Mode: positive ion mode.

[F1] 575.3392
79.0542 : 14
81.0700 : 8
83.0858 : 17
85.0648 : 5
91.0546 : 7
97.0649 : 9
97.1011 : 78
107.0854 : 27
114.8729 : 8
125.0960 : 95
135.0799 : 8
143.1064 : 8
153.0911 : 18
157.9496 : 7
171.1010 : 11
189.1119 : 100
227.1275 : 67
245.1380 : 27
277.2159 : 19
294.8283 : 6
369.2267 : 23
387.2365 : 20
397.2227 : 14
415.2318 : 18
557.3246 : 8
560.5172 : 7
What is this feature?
Best ion formula, uncertain: C29H51O11+. Elutes at 308 s.
Peaks: m/z 79.0542 C6H7+; m/z 81.0700 C6H9+; m/z 83.0858 C6H11+; m/z 85.0648 C5H9O+; m/z 91.0546 C7H7+; m/z 97.0649 C6H9O+; m/z 97.1011 C7H13+; m/z 107.0854 C8H11+; m/z 125.0960 C8H13O+; m/z 135.0799 C9H11O+; m/z 143.1064 C8H15O2+; m/z 153.0911 C9H13O2+; m/z 171.1010 C9H15O3+; m/z 189.1119 C9H17O4+; m/z 227.1275 C12H19O4+; m/z 245.1380 C12H21O5+; m/z 277.2159 C18H29O2+; m/z 369.2267 C20H33O6+; m/z 387.2365 C20H35O7+; m/z 397.2227 C21H33O7+; m/z 415.2318 C21H35O8+

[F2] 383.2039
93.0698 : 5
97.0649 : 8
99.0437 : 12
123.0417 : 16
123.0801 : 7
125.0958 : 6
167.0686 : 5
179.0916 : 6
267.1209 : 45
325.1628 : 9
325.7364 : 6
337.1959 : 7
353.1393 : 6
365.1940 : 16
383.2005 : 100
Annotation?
Losses from the precursor: H2O to 365.1940. Ranked ion formulas (unconfirmed): C18H32NaO7+ (score 0.84, explains 77%). The first would be C18H32O7 as [M+Na]+. Under C18H32NaO7+: assigned ions: 365.1940 C18H30NaO6+, 325.1628 C15H26NaO6+, 267.1209 C12H20NaO5+, 179.0916 C7H15O5+, 167.0686 C7H12NaO3+, 125.0958 C8H13O+, 123.0801 C8H11O+, 123.0417 C5H8NaO2+, 99.0437 C5H7O2+, 97.0649 C6H9O+, 93.0698 C7H9+. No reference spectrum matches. Elutes at 207 s.

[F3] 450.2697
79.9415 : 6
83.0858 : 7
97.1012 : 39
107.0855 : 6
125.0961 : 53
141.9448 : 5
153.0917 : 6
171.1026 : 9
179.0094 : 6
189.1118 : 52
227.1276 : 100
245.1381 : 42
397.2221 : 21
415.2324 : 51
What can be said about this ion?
Best ion formula, uncertain: C21H40NO9+. Elutes at 262 s.
Peaks: m/z 83.0858 C6H11+; m/z 97.1012 C7H13+; m/z 107.0855 C8H11+; m/z 125.0961 C8H13O+; m/z 153.0917 C9H13O2+; m/z 189.1118 C9H17O4+; m/z 227.1276 C12H19O4+; m/z 245.1381 C12H21O5+; m/z 397.2221 C21H33O7+ (2 H2O + NH3 lost); m/z 415.2324 C21H35O8+ (H2O + NH3 lost)

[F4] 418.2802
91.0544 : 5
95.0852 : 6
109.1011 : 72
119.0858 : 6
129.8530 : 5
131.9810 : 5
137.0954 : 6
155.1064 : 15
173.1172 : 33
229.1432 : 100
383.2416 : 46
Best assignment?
Best ion formula, uncertain: C21H40NO7+. Elutes at 300 s.
Peaks: m/z 91.0544 C7H7+; m/z 95.0852 C7H11+; m/z 109.1011 C8H13+; m/z 119.0858 C9H11+; m/z 137.0954 C9H13O+; m/z 155.1064 C9H15O2+; m/z 173.1172 C9H17O3+; m/z 229.1432 C12H21O4+; m/z 383.2416 C21H35O6+ (H2O + NH3 lost)

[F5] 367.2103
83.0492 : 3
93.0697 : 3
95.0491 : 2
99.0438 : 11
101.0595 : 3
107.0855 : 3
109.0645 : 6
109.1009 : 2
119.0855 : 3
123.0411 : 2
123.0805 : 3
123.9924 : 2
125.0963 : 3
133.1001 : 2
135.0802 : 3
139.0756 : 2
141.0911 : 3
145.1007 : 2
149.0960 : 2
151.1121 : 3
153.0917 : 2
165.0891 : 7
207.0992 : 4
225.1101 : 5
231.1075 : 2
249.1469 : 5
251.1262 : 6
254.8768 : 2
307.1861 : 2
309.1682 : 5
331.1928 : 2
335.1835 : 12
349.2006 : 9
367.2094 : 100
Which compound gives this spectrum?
Best ion formula, uncertain: C20H31O6+. A better scan would help confirm this. Elutes at 216 s.
Peaks: m/z 83.0492 C5H7O+; m/z 93.0697 C7H9+; m/z 95.0491 C6H7O+; m/z 99.0438 C5H7O2+; m/z 101.0595 C5H9O2+; m/z 107.0855 C8H11+; m/z 109.0645 C7H9O+; m/z 109.1009 C8H13+; m/z 119.0855 C9H11+; m/z 123.0805 C8H11O+; m/z 125.0963 C8H13O+; m/z 133.1001 C10H13+; m/z 135.0802 C9H11O+; m/z 139.0756 C8H11O2+; m/z 141.0911 C8H13O2+; m/z 145.1007 C11H13+; m/z 149.0960 C10H13O+; m/z 151.1121 C10H15O+; m/z 153.0917 C9H13O2+; m/z 349.2006 C20H29O5+ (H2O lost); m/z 367.2094 C20H31O6+ (precursor)

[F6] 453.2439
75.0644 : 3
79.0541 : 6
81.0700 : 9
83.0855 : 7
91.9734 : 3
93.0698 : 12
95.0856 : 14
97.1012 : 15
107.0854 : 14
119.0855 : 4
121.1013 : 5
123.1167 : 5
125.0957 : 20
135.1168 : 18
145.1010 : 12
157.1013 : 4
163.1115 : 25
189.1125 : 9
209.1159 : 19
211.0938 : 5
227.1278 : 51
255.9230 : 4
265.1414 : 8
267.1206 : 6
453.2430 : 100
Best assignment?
Possibly a dimer of the ion at 227.1278. Small ions: 163.1115 C11H15O+, 157.1013 C12H13+, 145.1010 C11H13+, 135.1168 C10H15+, 125.0957 C8H13O+, 123.1167 C9H15+, 121.1013 C9H13+, 119.0855 C9H11+, 107.0854 C8H11+, 97.1012 C7H13+, 95.0856 C7H11+, 93.0698 C7H9+, 83.0855 C6H11+, 81.0700 C6H9+, 79.0541 C6H7+. No confident formula. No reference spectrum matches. Elutes at 280 s.

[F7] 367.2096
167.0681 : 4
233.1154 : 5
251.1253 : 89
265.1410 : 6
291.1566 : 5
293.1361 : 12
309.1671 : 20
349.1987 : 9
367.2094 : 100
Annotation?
Likely formula C18H32O6 ([M+Na]+, ion C18H32NaO6+). Elutes at 204 s.
Peaks: m/z 167.0681 C7H12NaO3+; m/z 233.1154 C12H18NaO3+; m/z 251.1253 C12H20NaO4+; m/z 265.1410 C13H22NaO4+; m/z 291.1566 C15H24NaO4+ (C3H8O2 lost); m/z 293.1361 C14H22NaO5+ (C4H10O lost); m/z 309.1671 C15H26NaO5+ (C3H6O lost); m/z 349.1987 C18H30NaO5+ (H2O lost); m/z 367.2094 C18H32NaO6+ (precursor)

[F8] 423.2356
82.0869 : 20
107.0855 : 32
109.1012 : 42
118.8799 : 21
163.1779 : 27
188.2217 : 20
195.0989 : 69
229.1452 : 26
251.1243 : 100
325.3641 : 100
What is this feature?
Best ion formula, uncertain: C21H36NaO7+. Elutes at 301 s.
Peaks: m/z 107.0855 C8H11+; m/z 109.1012 C8H13+; m/z 195.0989 C9H16NaO3+; m/z 251.1243 C12H20NaO4+

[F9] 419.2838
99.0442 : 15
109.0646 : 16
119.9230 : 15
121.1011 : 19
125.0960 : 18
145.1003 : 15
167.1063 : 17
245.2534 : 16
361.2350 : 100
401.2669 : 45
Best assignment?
Small ions: 125.0960 C8H13O+, 121.1011 C9H13+, 109.0646 C7H9O+, 99.0442 C5H7O2+. No confident formula. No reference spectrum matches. Elutes at 278 s.

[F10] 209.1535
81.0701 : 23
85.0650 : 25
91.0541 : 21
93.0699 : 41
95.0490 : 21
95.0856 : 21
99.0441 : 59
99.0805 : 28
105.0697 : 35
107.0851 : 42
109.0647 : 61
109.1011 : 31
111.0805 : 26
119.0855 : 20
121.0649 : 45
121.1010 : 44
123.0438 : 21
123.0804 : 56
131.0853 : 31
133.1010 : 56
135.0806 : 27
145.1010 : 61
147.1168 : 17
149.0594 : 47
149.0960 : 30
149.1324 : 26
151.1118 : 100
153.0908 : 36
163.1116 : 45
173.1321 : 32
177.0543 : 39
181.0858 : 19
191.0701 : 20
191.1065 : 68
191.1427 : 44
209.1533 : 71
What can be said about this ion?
Likely formula C13H20O2 ([M+H]+, ion C13H21O2+). Elutes at 203 s.
Peaks: m/z 81.0701 C6H9+; m/z 85.0650 C5H9O+; m/z 91.0541 C7H7+; m/z 93.0699 C7H9+; m/z 95.0490 C6H7O+; m/z 95.0856 C7H11+; m/z 99.0441 C5H7O2+; m/z 99.0805 C6H11O+; m/z 105.0697 C8H9+; m/z 107.0851 C8H11+; m/z 109.0647 C7H9O+; m/z 109.1011 C8H13+; m/z 111.0805 C7H11O+ (C6H10O lost); m/z 119.0855 C9H11+ (C4H10O2 lost); m/z 121.0649 C8H9O+ (C5H12O lost); m/z 121.1010 C9H13+ (C4H8O2 lost); m/z 123.0438 C7H7O2+ (C6H14 lost); m/z 123.0804 C8H11O+ (C5H10O lost); m/z 131.0853 C10H11+ (C3H10O2 lost); m/z 133.1010 C10H13+ (C3H8O2 lost); m/z 135.0806 C9H11O+ (C4H10O lost); m/z 145.1010 C11H13+ (C2H8O2 lost); m/z 147.1168 C11H15+ (C2H6O2 lost); m/z 149.0960 C10H13O+ (C3H8O lost); m/z 149.1324 C11H17+ (C2H4O2 lost); m/z 151.1118 C10H15O+ (C3H6O lost); m/z 153.0908 C9H13O2+ (C4H8 lost); m/z 163.1116 C11H15O+ (C2H6O lost); m/z 173.1321 C13H17+ (2 H2O lost); m/z 191.1427 C13H19O+ (H2O lost); m/z 209.1533 C13H21O2+ (precursor)

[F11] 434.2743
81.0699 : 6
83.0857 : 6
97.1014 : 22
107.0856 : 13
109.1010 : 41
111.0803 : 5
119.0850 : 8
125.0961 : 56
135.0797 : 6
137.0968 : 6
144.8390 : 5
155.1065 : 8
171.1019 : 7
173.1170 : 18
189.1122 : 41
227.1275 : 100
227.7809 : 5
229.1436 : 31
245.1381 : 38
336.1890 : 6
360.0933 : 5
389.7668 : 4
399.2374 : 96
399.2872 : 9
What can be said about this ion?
Likely formula C21H36O8 ([M+NH4]+, ion C21H40NO8+). Elutes at 280 s.
Peaks: m/z 81.0699 C6H9+; m/z 83.0857 C6H11+; m/z 97.1014 C7H13+; m/z 107.0856 C8H11+; m/z 109.1010 C8H13+; m/z 111.0803 C7H11O+; m/z 119.0850 C9H11+; m/z 125.0961 C8H13O+; m/z 135.0797 C9H11O+; m/z 137.0968 C9H13O+; m/z 155.1065 C9H15O2+; m/z 171.1019 C9H15O3+; m/z 173.1170 C9H17O3+; m/z 189.1122 C9H17O4+; m/z 227.1275 C12H19O4+; m/z 229.1436 C12H21O4+; m/z 245.1381 C12H21O5+; m/z 399.2374 C21H35O7+ (H2O + NH3 lost)

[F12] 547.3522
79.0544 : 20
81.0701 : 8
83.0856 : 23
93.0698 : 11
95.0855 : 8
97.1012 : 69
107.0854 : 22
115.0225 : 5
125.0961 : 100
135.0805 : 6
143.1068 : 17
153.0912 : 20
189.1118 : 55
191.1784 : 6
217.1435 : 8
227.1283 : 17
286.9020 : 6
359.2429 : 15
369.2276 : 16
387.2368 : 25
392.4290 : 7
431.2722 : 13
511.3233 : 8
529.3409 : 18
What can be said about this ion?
Losses from the precursor: H2O to 529.3409. Small ions: 153.0912 C9H13O2+, 143.1068 C8H15O2+, 135.0805 C9H11O+, 125.0961 C8H13O+, 107.0854 C8H11+, 97.1012 C7H13+, 95.0855 C7H11+, 93.0698 C7H9+, 83.0856 C6H11+, 81.0701 C6H9+, 79.0544 C6H7+. Ranked ion formulas (unconfirmed): C27H52N2O7P+ (score 0.22, explains 94%). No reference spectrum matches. Elutes at 302 s.

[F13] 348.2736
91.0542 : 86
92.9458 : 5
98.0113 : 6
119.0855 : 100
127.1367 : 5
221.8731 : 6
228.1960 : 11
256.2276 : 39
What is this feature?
Ranked ion formulas (unconfirmed): C18H38NO5+ (score 0.59, explains 75%). Under C18H38NO5+: fragments: 256.2276 C15H30NO2+, 228.1960 C13H26NO2+, 119.0855 C9H11+, 91.0542 C7H7+. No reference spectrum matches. Elutes at 265 s.

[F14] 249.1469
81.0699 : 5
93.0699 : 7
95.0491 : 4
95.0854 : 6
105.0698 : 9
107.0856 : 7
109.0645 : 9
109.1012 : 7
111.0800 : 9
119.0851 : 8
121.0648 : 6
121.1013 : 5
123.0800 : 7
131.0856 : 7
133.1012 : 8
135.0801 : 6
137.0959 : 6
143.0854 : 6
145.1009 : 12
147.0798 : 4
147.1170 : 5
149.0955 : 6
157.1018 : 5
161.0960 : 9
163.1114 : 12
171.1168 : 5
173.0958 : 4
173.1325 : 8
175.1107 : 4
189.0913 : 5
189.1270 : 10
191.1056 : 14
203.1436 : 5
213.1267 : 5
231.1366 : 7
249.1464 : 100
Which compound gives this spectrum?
Best ion formula, uncertain: C13H22NaO3+. Another ion of the same compound would help confirm this. Elutes at 210 s.
Peaks: m/z 81.0699 C6H9+; m/z 93.0699 C7H9+; m/z 95.0491 C6H7O+; m/z 95.0854 C7H11+; m/z 105.0698 C8H9+; m/z 107.0856 C8H11+; m/z 109.0645 C7H9O+; m/z 109.1012 C8H13+; m/z 111.0800 C7H11O+; m/z 119.0851 C9H11+; m/z 121.0648 C8H9O+; m/z 121.1013 C9H13+; m/z 123.0800 C8H11O+; m/z 131.0856 C10H11+; m/z 133.1012 C10H13+; m/z 135.0801 C9H11O+; m/z 137.0959 C9H13O+; m/z 143.0854 C11H11+; m/z 145.1009 C11H13+; m/z 147.0798 C10H11O+; m/z 147.1170 C11H15+; m/z 149.0955 C10H13O+; m/z 157.1018 C12H13+ (CH9NaO3 lost); m/z 161.0960 C11H13O+ (C2H9NaO2 lost); m/z 163.1114 C11H15O+ (C2H7NaO2 lost); m/z 171.1168 C13H15+ (H7NaO3 lost); m/z 173.1325 C13H17+ (H5NaO3 lost); m/z 175.1107 C12H15O+ (CH7NaO2 lost); m/z 189.1270 C13H17O+ (H5NaO2 lost); m/z 249.1464 C13H22NaO3+ (precursor)

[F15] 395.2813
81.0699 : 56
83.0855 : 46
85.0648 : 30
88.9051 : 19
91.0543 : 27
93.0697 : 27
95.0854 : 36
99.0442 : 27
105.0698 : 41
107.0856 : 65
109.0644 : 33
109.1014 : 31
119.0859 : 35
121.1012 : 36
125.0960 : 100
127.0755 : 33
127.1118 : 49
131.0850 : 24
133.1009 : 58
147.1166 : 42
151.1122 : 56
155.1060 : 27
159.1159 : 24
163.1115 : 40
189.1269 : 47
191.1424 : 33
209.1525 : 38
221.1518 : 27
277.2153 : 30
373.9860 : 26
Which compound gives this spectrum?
Small ions: 163.1115 C11H15O+, 151.1122 C10H15O+, 147.1166 C11H15+, 133.1009 C10H13+, 131.0850 C10H11+, 127.1118 C8H15O+, 127.0755 C7H11O2+, 125.0960 C8H13O+, 121.1012 C9H13+, 119.0859 C9H11+, 109.1014 C8H13+, 109.0644 C7H9O+, 107.0856 C8H11+, 105.0698 C8H9+, 99.0442 C5H7O2+, 95.0854 C7H11+, 93.0697 C7H9+, 91.0543 C7H7+, 85.0648 C5H9O+, 83.0855 C6H11+, 81.0699 C6H9+. Possible markers: 91.0543 (benzyl or tropylium). No confident formula. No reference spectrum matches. Elutes at 274 s.

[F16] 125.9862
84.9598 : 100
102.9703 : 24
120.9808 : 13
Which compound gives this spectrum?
Reads as calcium adduct ion (CaC3H4NO2+). Elutes at 279 s.

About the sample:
Species named by the depositors: Homo sapiens
Acquired on: Q Exactive
Setting: house
Extract: ethanol
Material: surface swab
Data set: Homechem LCMS data
